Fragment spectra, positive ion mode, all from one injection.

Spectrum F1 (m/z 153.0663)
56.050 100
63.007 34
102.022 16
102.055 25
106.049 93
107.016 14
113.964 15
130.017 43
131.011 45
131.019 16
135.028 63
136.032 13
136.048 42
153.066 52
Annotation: Likely formula C7H8N2O2 ([M+H]+, ion C7H9N2O2+). Eluted at 0.3 min.

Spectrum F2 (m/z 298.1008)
62.982 22
72.081 12 C4H10N+
80.948 100
82.945 10
130.050 13 C5H8NO3+
135.003 65 C2H3N2O5+
151.048 30 C5H8N2NaO2+
152.032 44 C5H7NNaO3+
162.050 22 C4H8N3O4+
169.058 22 C5H10N2NaO3+
174.014 22 C4H4N3O5+
253.079 10
276.942 37
298.101 35 C10H17N3NaO6+ (precursor)
Annotation: The ion is C10H17N3NaO6+. Another ion of the same compound would help confirm this. Estimated probability 0.98. Eluted at 0.3 min.

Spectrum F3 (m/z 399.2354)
70.065 24 C4H8N+
80.948 15
86.097 16 C5H12N+
101.060 12 C5H9O2+
115.087 9 C5H11N2O+
116.071 27 C5H10NO2+
129.055 21 C6H9O3+
129.066 14 C5H9N2O2+
158.093 49 C6H12N3O2+
175.119 32 C6H15N4O2+
197.129 42 C10H17N2O2+
232.038 9
362.700 9
399.235 100 C17H31N6O5+ (precursor)
Annotation: [M+H]+ of C17H30N6O5; probably Pyroglutamylisoleucylarginine, CCC(C)C(NC(=O)C1CCC(=O)N1)C(=O)NC(CCCN=C(N)N)C(=O)O or a near isomer. Estimated probability 0.71. Eluted at 0.7 min.
Candidates for C17H30N6O5 [M+H]+, with the chance of each: Pyroglutamylisoleucylarginine, CCC(C)C(NC(=O)C1CCC(=O)N1)C(=O)NC(CCCN=C(N)N)C(=O)O (0.13) | CC(C)CC(NC(=O)C1CCC(=O)N1)C(=O)NC(CCCN=C(N)N)C(=O)O (0.08) | other (0.79)

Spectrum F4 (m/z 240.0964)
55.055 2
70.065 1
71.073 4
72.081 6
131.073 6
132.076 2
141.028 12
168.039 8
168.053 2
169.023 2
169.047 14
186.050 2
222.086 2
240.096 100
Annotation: The ion is C13H17ClNO+. What was isolated is the M+2 isotope of that ion. Eluted at 2.6 min.

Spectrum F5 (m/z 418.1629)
57.070 5 C4H9+
71.980 7
90.977 13
96.099 7
147.117 8 C11H15+
168.058 100 C9H11ClN+
170.054 13
186.069 15 C9H13ClNO+
362.099 12
418.165 20 C19H29ClNO7+ (precursor)
Annotation: [M+H]+ of C19H28ClNO7; probably CC(NC(C)(C)C)C(OC1OC(C(=O)O)C(O)C(O)C1O)c1cccc(Cl)c1 or a near isomer. Estimated probability 0.72. Eluted at 2.7 min.
Candidates for C19H28ClNO7 [M+H]+, with the chance of each: CC(NC(C)(C)C)C(OC1OC(C(=O)O)C(O)C(O)C1O)c1cccc(Cl)c1 (0.72) | CC(C(O)c1cccc(Cl)c1)N(C1OC(C(=O)O)C(O)C(O)C1O)C(C)(C)C (0.05) | other (0.23)

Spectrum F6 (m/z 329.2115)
80.948 4
90.977 3
171.081 3
187.112 100 C13H15O+
188.115 14
199.112 4 C14H15O+
213.128 5 C15H17O+
226.081 2
227.143 8 C16H19O+
262.732 2
269.190 13 C19H25O+ (loss of C2H4O2)
270.193 4
323.960 2
329.211 13 C21H29O3+ (precursor)
Annotation: Likely formula C21H28O3 ([M+H]+, ion C21H29O3+). This scan alone may not settle the call. Estimated probability 0.89. Eluted at 6.0 min.
Candidates for C21H28O3 [M+H]+, with the chance of each: methyl 7-oxodehydroabietate, COC(=O)C1(C)CCCC2(C)c3ccc(C(C)C)cc3C(=O)CC12 (0.44) | COC(=O)C1(C)CCCC2(C)c3cc(O)c(C(C)C)cc3C=CC12 (0.09) | C=C(C)c1cc(O)cc2c1CCC1C(C)(C(=O)OC)CCCC21C (0.08) | other (0.39)
